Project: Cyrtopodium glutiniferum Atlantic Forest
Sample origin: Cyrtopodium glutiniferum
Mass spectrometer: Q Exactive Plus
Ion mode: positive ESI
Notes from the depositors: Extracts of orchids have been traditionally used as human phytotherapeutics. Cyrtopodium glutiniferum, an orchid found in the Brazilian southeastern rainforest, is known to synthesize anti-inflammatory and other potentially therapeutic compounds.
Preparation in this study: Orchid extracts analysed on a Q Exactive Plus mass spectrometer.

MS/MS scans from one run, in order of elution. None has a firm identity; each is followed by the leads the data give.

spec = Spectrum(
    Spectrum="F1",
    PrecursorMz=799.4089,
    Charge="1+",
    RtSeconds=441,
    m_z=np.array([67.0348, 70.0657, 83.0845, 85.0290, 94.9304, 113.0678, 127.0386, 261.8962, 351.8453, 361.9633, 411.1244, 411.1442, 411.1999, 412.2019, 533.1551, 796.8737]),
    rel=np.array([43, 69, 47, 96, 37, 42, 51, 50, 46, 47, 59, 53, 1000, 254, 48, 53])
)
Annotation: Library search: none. No formula scored well. Low-mass fragments fit 85.0290 C4H5O2+, 70.0657 C4H8N+.

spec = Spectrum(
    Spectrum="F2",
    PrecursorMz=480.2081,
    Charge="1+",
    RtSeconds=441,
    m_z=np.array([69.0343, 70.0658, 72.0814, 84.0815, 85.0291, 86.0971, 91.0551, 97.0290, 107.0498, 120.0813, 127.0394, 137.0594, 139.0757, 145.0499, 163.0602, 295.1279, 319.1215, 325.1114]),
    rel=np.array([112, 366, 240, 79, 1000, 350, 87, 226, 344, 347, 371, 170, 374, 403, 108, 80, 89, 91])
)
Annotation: The ion is C20H34NO12+. A better scan would help confirm this. (p = 0.93).
Annotated peaks: 163.0602 C6H11O5+; 145.0499 C6H9O4+; 139.0757 C8H11O2+; 137.0594 C8H9O2+; 127.0394 C6H7O3+; 107.0498 C7H7O+; 97.0290 C5H5O2+; 91.0551 C7H7+; 85.0291 C4H5O2+; 69.0343 C4H5O+

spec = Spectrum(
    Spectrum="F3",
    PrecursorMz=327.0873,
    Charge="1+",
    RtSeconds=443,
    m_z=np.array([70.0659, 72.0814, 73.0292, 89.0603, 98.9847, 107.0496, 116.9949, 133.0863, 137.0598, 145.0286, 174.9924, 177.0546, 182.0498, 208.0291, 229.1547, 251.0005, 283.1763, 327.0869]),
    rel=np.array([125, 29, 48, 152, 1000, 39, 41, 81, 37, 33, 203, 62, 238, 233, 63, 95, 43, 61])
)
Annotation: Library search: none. No formula scored well. Low-mass fragments fit 133.0863 C6H13O3+, 89.0603 C4H9O2+, 70.0659 C4H8N+.

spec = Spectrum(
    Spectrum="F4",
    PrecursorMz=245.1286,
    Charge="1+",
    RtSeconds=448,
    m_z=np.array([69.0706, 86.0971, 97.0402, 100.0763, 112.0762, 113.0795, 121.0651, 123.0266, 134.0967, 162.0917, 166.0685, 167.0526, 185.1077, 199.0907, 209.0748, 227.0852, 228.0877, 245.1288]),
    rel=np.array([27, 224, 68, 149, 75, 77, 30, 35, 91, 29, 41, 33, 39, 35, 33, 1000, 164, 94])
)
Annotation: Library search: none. No formula scored well. Low-mass fragments fit 134.0967 C9H12N+, 112.0762 C6H10NO+, 100.0763 C5H10NO+, 97.0402 C4H5N2O+, 86.0971 C5H12N+.

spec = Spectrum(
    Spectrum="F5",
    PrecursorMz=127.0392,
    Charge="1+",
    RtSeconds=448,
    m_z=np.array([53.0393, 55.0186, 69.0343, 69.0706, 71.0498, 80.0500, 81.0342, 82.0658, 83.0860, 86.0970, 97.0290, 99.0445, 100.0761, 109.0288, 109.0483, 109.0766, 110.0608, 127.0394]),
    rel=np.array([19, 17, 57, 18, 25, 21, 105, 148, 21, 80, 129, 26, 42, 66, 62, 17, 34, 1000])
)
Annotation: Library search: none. No formula scored well. Neutral losses: H2O to 109.0288, CO to 99.0445, CH2O to 97.0290, CH2O2 to 81.0342. Low-mass fragments fit 109.0288 C6H5O2+, 99.0445 C5H7O2+, 97.0290 C5H5O2+, 81.0342 C5H5O+, 71.0498 C4H7O+.

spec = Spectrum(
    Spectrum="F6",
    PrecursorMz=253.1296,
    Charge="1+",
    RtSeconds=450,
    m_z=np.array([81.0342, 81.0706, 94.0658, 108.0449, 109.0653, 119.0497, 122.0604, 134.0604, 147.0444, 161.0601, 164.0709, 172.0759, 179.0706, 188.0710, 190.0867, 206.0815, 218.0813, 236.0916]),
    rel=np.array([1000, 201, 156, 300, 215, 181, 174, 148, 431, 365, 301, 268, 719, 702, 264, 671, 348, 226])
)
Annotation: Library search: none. Formula candidates: C11H17N4O3+, score 0.79. Top candidate: [M+H]+ of C11H16N4O3. If C11H17N4O3+: fragments: 164.0709 C9H10NO2+, 147.0444 C9H7O2+, 134.0604 C8H8NO+, 122.0604 C7H8NO+, 119.0497 C8H7O+, 109.0653 C7H9O+, 108.0449 C6H6NO+, 94.0658 C6H8N+, 81.0706 C6H9+, 81.0342 C5H5O+.

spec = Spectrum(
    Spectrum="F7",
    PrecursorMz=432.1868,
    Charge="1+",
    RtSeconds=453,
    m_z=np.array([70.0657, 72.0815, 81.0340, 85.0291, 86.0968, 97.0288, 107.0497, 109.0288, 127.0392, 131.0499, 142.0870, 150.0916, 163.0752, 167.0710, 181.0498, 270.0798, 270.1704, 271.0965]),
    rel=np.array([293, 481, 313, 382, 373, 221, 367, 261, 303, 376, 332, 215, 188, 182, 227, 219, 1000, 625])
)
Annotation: Tentative composition C19H30NO10+. (p = 0.81).
Annotated peaks: 270.1704 C14H24NO4+; 181.0498 C9H9O4+; 167.0710 C9H11O3+; 163.0752 C10H11O2+; 150.0916 C9H12NO+; 142.0870 C7H12NO2+; 131.0499 C9H7O+; 127.0392 C6H7O3+; 109.0288 C6H5O2+; 107.0497 C7H7O+; 97.0288 C5H5O2+; 86.0968 C5H12N+; 85.0291 C4H5O2+; 81.0340 C5H5O+; 72.0815 C4H10N+; 70.0657 C4H8N+

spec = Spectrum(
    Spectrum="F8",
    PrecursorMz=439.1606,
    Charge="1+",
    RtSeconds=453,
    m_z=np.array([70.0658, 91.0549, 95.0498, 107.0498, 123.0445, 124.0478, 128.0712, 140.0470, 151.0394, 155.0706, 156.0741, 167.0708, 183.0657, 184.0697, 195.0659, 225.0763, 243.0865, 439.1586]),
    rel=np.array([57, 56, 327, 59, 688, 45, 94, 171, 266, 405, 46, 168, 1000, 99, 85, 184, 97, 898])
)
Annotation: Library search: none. No formula scored well. Low-mass fragments fit 155.0706 C8H11O3+, 151.0394 C8H7O3+, 128.0712 C6H10NO2+, 123.0445 C7H7O2+, 107.0498 C7H7O+, 95.0498 C6H7O+, 91.0549 C7H7+, 70.0658 C4H8N+.

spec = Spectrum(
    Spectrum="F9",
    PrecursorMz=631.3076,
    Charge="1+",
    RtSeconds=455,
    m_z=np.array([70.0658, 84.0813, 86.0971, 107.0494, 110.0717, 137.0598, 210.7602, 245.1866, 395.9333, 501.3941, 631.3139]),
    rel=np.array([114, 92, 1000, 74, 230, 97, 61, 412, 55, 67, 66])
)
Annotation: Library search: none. No formula scored well. Low-mass fragments fit 110.0717 C5H8N3+, 107.0494 C7H7O+, 86.0971 C5H12N+, 84.0813 C5H10N+, 70.0658 C4H8N+.

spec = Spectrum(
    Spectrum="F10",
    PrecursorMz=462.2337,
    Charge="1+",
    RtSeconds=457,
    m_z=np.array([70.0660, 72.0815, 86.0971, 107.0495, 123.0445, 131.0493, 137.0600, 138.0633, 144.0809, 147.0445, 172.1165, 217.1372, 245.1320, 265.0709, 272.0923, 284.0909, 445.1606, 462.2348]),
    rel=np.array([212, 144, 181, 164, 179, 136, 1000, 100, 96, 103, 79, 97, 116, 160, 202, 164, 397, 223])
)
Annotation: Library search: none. No formula scored well. Low-mass fragments fit 131.0493 C9H7O+, 123.0445 C7H7O2+, 107.0495 C7H7O+, 86.0971 C5H12N+, 72.0815 C4H10N+.

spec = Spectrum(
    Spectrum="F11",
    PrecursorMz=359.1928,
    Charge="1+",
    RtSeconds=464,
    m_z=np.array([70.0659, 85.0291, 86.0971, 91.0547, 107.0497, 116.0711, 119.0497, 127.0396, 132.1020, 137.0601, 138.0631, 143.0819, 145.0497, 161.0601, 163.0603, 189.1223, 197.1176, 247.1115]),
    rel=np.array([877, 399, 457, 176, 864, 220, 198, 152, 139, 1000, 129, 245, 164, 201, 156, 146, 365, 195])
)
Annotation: Tentative composition C15H27N4O6+. This spectrum alone may not be enough to confirm it. (p = 0.54).
Annotated peaks: 197.1176 C11H17O3+; 163.0603 C6H11O5+; 161.0601 C10H9O2+; 145.0497 C6H9O4+; 143.0819 C6H11N2O2+; 137.0601 C8H9O2+; 132.1020 C6H14NO2+; 127.0396 C6H7O3+; 119.0497 C8H7O+; 116.0711 C5H10NO2+; 107.0497 C7H7O+; 91.0547 C7H7+; 86.0971 C5H12N+; 85.0291 C4H5O2+; 70.0659 C4H8N+

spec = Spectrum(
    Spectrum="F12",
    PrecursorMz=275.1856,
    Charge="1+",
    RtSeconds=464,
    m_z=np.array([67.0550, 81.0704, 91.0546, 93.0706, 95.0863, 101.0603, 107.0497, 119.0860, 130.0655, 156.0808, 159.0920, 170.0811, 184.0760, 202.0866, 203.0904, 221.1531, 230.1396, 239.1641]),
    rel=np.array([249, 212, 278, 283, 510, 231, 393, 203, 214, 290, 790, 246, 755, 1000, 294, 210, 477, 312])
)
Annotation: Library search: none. No formula scored well. Neutral losses: 2 H2O to 239.1641. Low-mass fragments fit 159.0920 C10H11N2+, 130.0655 C9H8N+, 101.0603 C5H9O2+, 95.0863 C7H11+, 81.0704 C6H9+.

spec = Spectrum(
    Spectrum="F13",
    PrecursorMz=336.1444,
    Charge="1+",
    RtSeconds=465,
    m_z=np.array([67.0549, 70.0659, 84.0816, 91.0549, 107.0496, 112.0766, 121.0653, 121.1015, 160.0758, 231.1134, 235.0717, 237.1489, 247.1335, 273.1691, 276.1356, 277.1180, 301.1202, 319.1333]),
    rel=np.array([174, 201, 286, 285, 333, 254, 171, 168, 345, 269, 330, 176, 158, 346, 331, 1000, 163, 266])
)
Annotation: Tentative composition C17H22NO6+. (p = 0.58).
Annotated peaks: 247.1335 C15H19O3+; 237.1489 C14H21O3+; 160.0758 C10H10NO+; 121.1015 C9H13+; 121.0653 C8H9O+; 112.0766 C6H10NO+; 107.0496 C7H7O+; 91.0549 C7H7+; 84.0816 C5H10N+; 70.0659 C4H8N+; 67.0549 C5H7+

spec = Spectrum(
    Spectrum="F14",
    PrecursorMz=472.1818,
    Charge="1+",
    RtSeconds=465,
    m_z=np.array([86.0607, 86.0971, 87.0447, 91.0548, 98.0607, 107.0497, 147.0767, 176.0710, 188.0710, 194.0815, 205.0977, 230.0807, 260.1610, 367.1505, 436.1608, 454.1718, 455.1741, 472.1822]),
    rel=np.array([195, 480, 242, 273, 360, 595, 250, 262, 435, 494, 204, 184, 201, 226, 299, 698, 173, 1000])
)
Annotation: Likely formula C21H29NO11 ([M+H]+, ion C21H30NO11+). (p = 0.85).
Annotated peaks: 472.1822 precursor; 454.1718 C21H28NO10+; 436.1608 C21H26NO9+; 194.0815 C10H12NO3+; 188.0710 C11H10NO2+; 176.0710 C10H10NO2+; 107.0497 C7H7O+; 98.0607 C5H8NO+; 91.0548 C7H7+; 87.0447 C4H7O2+; 86.0971 C5H12N+; 86.0607 C4H8NO+

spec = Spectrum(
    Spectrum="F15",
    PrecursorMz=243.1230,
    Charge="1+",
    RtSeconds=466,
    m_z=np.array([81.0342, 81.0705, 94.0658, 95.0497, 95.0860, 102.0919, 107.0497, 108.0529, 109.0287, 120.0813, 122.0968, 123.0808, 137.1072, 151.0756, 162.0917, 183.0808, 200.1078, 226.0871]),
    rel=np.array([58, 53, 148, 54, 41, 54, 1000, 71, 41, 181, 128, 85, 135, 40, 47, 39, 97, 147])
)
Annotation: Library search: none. Formula candidates: C12H19O5+, score 0.40. Low-mass fragments fit 123.0808 C8H11O+, 122.0968 C8H12N+, 120.0813 C8H10N+, 107.0497 C7H7O+, 102.0919 C5H12NO+, 95.0497 C6H7O+, 94.0658 C6H8N+, 81.0705 C6H9+, 81.0342 C5H5O+.

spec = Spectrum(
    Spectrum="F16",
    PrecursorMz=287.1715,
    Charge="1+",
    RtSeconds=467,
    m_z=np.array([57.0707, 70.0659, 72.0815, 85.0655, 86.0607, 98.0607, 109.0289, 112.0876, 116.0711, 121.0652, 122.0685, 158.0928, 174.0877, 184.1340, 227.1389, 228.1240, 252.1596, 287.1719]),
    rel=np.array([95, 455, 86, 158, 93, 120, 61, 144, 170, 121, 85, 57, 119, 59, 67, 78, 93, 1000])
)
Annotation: Likely formula C12H22N4O4 ([M+H]+, ion C12H23N4O4+). Class: Carboxylic acids and derivatives. A better scan would help confirm this. (p = 0.91).
Annotated peaks: 287.1719 precursor; 252.1596 C12H20N4O2+•; 228.1240 C11H18NO4+; 184.1340 C10H18NO2+; 174.0877 C6H12N3O3+; 158.0928 C6H12N3O2+; 121.0652 C8H9O+; 116.0711 C5H10NO2+; 112.0876 C5H10N3+; 109.0289 C6H5O2+; 98.0607 C5H8NO+; 86.0607 C4H8NO+; 85.0655 C5H9O+; 72.0815 C4H10N+; 70.0659 C4H8N+; 57.0707 C4H9+

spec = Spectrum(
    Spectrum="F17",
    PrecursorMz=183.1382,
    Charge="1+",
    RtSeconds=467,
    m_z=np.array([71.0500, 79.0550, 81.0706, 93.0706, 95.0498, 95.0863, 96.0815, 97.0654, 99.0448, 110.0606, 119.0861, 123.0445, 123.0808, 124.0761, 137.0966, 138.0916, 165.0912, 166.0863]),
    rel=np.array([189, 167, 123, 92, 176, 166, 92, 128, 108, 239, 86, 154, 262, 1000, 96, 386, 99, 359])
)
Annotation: Likely formula C11H18O2 ([M+H]+, ion C11H19O2+). Some main peaks are unassigned, so the spectrum may be mixed.

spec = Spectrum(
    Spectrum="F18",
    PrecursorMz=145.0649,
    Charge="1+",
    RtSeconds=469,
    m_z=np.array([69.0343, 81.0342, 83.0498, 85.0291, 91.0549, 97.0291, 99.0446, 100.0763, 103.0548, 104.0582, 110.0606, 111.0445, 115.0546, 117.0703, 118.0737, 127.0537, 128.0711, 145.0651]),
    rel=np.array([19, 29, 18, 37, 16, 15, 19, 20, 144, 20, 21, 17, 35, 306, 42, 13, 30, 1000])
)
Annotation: Likely formula C10H8O ([M+H]+, ion C10H9O+). (p = 0.83).
Possible structures for C10H8O [M+H]+ (probability): O=C1CC2c3ccccc3C12 (in silico) 0.08; tricyclo[5.2.1.02,6]deca-1,6,8-trien-3-one, O=C1CCC2=C3C=CC(=C12)C3 0.05; Naphthalene 1,2-oxide, C1=CC2OC2c2ccccc21 0.05; something else 0.82
Annotated peaks: 145.0651 precursor; 117.0703 C9H9+; 115.0546 C9H7+; 103.0548 C8H7+; 91.0549 C7H7+; 81.0342 C5H5O+; 69.0343 C4H5O+

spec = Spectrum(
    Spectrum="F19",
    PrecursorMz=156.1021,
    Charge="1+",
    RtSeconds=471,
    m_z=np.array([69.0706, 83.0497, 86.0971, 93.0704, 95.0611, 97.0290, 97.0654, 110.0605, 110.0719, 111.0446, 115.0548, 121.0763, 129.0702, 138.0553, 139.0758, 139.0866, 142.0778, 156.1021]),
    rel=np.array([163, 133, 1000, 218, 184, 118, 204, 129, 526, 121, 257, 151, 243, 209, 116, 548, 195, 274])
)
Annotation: Likely formula C8H13NO2 ([M+H]+, ion C8H14NO2+).

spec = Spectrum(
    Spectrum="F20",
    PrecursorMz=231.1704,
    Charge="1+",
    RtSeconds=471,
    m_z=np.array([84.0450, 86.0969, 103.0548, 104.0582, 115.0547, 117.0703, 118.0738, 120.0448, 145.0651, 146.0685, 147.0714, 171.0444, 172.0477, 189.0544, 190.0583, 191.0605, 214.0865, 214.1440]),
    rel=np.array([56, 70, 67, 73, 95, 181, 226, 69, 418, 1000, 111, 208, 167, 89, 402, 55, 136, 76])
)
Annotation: Tentative composition C11H23N2O3+. This spectrum alone may not be enough to confirm it. Some main peaks are unassigned, so the spectrum may be mixed.

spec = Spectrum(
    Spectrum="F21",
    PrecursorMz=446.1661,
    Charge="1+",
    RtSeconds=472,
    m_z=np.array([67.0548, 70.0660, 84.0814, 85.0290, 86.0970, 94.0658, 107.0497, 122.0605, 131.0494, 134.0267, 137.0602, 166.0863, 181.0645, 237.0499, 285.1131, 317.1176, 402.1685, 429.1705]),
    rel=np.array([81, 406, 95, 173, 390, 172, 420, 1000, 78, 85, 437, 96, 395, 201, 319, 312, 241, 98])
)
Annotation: Tentative composition C19H28NO11+. (p = 0.60).
Annotated peaks: 285.1131 C17H17O4+; 166.0863 C9H12NO2+; 137.0602 C8H9O2+; 131.0494 C9H7O+; 122.0605 C7H8NO+; 107.0497 C7H7O+; 94.0658 C6H8N+; 86.0970 C5H12N+; 85.0290 C4H5O2+; 84.0814 C5H10N+; 70.0660 C4H8N+; 67.0548 C5H7+

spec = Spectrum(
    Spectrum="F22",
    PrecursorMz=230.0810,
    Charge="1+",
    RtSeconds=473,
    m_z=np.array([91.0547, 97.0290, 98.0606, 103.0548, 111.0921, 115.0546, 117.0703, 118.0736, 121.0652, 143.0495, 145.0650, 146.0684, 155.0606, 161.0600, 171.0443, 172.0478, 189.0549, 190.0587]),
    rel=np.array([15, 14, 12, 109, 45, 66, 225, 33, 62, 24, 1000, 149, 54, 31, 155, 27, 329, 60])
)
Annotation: Tentative composition C13H12NO3+. Another ion of the same compound would help confirm this. (p = 0.60).
Annotated peaks: 189.0549 C11H9O3+; 171.0443 C11H7O2+; 145.0650 C10H9O+; 121.0652 C8H9O+; 117.0703 C9H9+; 115.0546 C9H7+; 103.0548 C8H7+

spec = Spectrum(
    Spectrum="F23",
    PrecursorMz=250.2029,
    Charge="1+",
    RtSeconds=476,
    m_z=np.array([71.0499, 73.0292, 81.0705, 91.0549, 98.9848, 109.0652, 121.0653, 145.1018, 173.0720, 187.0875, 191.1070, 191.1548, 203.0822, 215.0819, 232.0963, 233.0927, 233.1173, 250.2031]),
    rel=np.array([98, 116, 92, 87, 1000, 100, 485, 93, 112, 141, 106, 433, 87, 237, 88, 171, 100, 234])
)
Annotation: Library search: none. No formula scored well.

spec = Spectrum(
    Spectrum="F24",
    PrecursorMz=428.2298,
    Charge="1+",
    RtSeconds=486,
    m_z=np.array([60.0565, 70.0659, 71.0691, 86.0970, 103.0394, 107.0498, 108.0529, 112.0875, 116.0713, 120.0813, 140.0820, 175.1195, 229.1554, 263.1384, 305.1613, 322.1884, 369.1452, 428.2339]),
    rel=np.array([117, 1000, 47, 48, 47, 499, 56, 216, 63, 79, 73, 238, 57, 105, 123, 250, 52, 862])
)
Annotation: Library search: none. No formula scored well. Low-mass fragments fit 140.0820 C6H10N3O+, 120.0813 C8H10N+, 116.0713 C5H10NO2+, 112.0875 C5H10N3+, 107.0498 C7H7O+.

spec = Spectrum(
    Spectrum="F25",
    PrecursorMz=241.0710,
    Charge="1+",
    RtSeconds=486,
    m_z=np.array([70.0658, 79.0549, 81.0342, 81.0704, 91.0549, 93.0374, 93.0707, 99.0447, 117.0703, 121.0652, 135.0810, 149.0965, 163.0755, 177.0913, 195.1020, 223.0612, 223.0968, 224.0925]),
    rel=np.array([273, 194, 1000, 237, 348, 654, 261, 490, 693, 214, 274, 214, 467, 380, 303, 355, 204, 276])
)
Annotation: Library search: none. No formula scored well. Neutral losses: H2O to 223.0612. Low-mass fragments fit 135.0810 C9H11O+, 121.0652 C8H9O+, 99.0447 C5H7O2+, 93.0707 C7H9+, 91.0549 C7H7+, 81.0704 C6H9+, 81.0342 C5H5O+, 79.0549 C6H7+, 70.0658 C4H8N+.
